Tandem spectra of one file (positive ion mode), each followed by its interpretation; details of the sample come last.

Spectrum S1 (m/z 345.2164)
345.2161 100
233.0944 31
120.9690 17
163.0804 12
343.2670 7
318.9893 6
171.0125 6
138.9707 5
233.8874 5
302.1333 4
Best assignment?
Tentative composition C16H35NaO4P+. It comes off at 7.8 min.

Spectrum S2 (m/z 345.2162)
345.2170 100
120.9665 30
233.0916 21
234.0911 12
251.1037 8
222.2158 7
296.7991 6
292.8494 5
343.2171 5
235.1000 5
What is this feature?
Tentative composition C16H35NaO4P+. It comes off at 7.8 min.

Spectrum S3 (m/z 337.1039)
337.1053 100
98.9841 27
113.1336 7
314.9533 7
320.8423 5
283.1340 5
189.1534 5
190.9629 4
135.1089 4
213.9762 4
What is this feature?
Tentative composition C18H18NaO5+. Another ion of the same compound would help confirm this. It comes off at 7.8 min.

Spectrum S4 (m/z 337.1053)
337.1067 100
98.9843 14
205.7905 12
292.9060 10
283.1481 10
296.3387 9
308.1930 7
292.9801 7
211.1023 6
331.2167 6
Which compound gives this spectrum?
Tentative composition C18H18NaO5+. Another ion of the same compound would help confirm this. It comes off at 7.8 min.

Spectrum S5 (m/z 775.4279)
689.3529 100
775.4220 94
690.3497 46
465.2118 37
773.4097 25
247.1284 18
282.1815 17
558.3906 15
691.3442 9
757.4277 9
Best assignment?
Formula: undetermined. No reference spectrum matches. It comes off at 7.8 min.

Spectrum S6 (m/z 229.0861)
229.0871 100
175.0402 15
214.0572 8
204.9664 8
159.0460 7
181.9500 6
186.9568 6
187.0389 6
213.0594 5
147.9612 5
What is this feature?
Tentative composition C14H13O3+. It comes off at 7.9 min.

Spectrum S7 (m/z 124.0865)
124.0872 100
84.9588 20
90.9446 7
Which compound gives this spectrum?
Tentative composition C6H10N3+. This scan alone may not settle the call. It comes off at 8.0 min.

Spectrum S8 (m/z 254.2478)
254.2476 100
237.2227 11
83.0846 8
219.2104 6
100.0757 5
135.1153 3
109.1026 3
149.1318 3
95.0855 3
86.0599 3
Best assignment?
C16H32NO+; most likely C16H31NO as [M+H]+. No structure assigned. Likely class: Fatty Acyls. Estimated probability 0.84. It comes off at 8.3 min.
Peak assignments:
254.2476 precursor
237.2227 C16H29O+ (loss of NH3)
219.2104 C16H27+ (loss of H2O + NH3)
135.1153 C10H15+
100.0757 C5H10NO+
95.0855 C7H11+
86.0599 C4H8NO+
83.0846 C6H11+

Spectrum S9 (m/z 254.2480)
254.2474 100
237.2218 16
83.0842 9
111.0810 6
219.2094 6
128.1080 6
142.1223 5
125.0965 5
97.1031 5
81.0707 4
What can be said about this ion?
A weak lead: FA 16:1 amide, C16H31NO, [M+H]+. Estimated probability 0.59. It comes off at 8.3 min.
Peak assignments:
254.2474 precursor
237.2218 C16H29O+ (loss of NH3)
219.2094 C16H27+ (loss of H2O + NH3)
142.1223 C8H16NO+
128.1080 C7H14NO+
125.0965 C8H13O+
111.0810 C7H11O+
83.0842 C6H11+
81.0707 C6H9+

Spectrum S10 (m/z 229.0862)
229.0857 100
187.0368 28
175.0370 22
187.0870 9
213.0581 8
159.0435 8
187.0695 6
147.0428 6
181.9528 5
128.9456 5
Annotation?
C14H13O3+; most likely C14H12O3 as [M+H]+. No structure assigned. It comes off at 8.3 min.

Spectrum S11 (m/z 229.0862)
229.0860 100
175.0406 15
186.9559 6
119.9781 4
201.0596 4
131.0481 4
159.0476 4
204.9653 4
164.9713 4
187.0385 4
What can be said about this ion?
Tentative composition C14H13O3+. It comes off at 8.3 min.

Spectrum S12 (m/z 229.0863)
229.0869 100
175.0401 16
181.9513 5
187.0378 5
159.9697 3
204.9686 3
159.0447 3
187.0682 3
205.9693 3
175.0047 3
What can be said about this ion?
Tentative composition C14H13O3+. It comes off at 8.3 min.

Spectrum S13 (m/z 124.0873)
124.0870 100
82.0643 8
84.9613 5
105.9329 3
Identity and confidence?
C6H10N3+; most likely C6H9N3 as [M+H]+. No structure assigned. It comes off at 8.4 min.

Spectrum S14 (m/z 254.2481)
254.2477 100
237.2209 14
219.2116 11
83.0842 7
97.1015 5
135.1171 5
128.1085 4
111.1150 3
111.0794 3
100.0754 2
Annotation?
A weak lead: FA 16:1 amide, C16H31NO, [M+H]+. Estimated probability 0.59. It comes off at 8.4 min.
Peak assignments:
254.2477 precursor
237.2209 C16H29O+ (loss of NH3)
219.2116 C16H27+ (loss of H2O + NH3)
135.1171 C10H15+
111.0794 C7H11O+
100.0754 C5H10NO+
97.1015 C7H13+
83.0842 C6H11+

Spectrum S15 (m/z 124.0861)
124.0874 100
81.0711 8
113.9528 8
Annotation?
Tentative composition C6H10N3+. This scan alone may not settle the call. It comes off at 8.4 min.

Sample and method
Organism or sample type: Citrus sinensis
Instrument: maXis 4G
Preparation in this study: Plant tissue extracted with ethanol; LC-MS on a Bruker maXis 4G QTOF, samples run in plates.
Hlb disease rating: 1
Strain: Ruby Red
Health: Unclassified
Material: Leaf
Genotype: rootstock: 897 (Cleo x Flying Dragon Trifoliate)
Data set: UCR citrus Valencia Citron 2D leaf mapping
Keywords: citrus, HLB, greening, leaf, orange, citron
